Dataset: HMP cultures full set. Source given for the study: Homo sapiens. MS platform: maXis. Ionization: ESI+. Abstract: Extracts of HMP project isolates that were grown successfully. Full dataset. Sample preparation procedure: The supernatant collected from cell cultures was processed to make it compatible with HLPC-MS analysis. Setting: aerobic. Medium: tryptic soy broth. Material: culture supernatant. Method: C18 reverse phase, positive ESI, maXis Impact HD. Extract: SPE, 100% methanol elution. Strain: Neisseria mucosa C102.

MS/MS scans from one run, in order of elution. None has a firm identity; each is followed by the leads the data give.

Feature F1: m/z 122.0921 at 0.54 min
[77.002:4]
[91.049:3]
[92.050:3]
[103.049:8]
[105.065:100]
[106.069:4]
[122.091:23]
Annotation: Neutral losses: NH3 to 105.065. Low-mass fragments fit 105.065 C3H9N2O2+. Candidate ion formulas, none certain: C3H12N3O2+ (57% of fragment height). Top candidate: [M+H]+ of C3H11N3O2.

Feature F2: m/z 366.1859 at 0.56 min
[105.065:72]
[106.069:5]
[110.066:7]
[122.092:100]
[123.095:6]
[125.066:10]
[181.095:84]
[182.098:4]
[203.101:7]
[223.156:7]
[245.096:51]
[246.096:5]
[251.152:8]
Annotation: Low-mass fragments fit 105.065 C3H9N2O2+. Candidate ion formulas, none certain: C14H28N3O8+ (71% of fragment height).

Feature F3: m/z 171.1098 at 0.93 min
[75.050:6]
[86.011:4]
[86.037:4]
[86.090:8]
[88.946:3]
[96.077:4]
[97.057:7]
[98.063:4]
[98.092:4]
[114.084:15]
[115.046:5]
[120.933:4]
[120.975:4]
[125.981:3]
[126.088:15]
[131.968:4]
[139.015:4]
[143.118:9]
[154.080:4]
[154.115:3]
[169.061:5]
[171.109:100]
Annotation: Neutral losses: CH3NO to 126.088, C4H8 to 115.046, C2H5NO2 to 96.077.

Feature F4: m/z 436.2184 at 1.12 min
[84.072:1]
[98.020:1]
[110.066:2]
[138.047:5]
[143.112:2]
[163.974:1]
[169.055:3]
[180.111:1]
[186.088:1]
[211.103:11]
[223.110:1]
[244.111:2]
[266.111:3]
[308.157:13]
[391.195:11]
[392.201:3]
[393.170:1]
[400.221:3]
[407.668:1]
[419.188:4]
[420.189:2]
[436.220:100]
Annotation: Neutral losses: CH3NO to 391.195.

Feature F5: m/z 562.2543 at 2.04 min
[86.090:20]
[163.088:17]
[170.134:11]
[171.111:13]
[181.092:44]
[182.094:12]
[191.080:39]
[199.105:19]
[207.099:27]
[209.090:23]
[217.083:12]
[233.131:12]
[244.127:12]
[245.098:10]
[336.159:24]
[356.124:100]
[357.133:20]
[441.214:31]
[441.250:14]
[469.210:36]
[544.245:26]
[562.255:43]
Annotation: Neutral losses: H2O to 544.245.

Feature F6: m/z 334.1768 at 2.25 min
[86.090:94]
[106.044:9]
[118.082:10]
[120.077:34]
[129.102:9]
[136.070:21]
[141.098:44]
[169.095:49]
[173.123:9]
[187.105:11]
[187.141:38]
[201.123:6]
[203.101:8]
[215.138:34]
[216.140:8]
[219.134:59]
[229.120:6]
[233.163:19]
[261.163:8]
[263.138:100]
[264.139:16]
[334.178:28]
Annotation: C17H24N3O4+; most likely C17H23N3O4 as [M+H]+. No structure assigned. This scan alone may not settle the call.
Ranked candidates for C17H23N3O4 [M+H]+: Ala-Pro-Phe, CC(N)C(=O)N1CCCC1C(=O)NC(Cc1ccccc1)C(=O)O: 0.41; not listed: 0.59
Assigned peaks: 334.178: precursor; 263.138: C14H19N2O3+ loss of C3H5NO; 233.163: C14H21N2O+; 219.134: C9H19N2O4+; 215.138: C10H19N2O3+; 203.101: C8H15N2O4+; 201.123: C9H17N2O3+; 136.070: C3H10N3O3+; 129.102: C6H13N2O+; 120.077: C3H10N3O2+

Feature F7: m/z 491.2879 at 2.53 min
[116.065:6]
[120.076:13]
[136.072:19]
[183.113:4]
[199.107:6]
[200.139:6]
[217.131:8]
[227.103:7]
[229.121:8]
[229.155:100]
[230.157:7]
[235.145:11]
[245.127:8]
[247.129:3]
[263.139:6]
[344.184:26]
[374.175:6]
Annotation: Best ion formula, uncertain: C25H39N4O6+.
Assigned peaks: 344.184: C20H26NO4+; 263.139: C14H19N2O3+; 245.127: C14H17N2O2+; 235.145: C13H19N2O2+; 229.155: C11H21N2O3+; 229.121: C15H17O2+; 227.103: C10H15N2O4+; 217.131: C13H17N2O+; 200.139: C9H18N3O2+; 199.107: C9H15N2O3+; 136.072: C3H10N3O3+; 120.076: C3H10N3O2+

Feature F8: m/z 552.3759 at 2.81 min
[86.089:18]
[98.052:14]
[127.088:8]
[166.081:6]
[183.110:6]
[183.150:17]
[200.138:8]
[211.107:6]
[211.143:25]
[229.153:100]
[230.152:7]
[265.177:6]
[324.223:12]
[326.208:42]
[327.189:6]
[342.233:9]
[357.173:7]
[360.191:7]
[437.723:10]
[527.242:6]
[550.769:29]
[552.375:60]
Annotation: Best ion formula, uncertain: C28H50N5O6+.
Ranked candidates for C28H49N5O6 [M+H]+: CCC(C)C(N)C(=O)N1CCCC1C(=O)NC(C(=O)N1CCCC1C(=O)NC(C(=O)O)C(C)CC)C(C)CC (in silico): 0.20; not listed: 0.80
Assigned peaks: 552.375: precursor; 357.173: C15H25N4O6+; 342.233: C12H32N5O6+; 326.208: C16H28N3O4+; 324.223: C12H30N5O5+; 265.177: C11H25N2O5+; 230.152: C15H20NO+; 211.143: C11H19N2O2+; 211.107: C10H15N2O3+; 200.138: C9H18N3O2+; 183.150: C10H19N2O+; 166.081: C4H12N3O4+
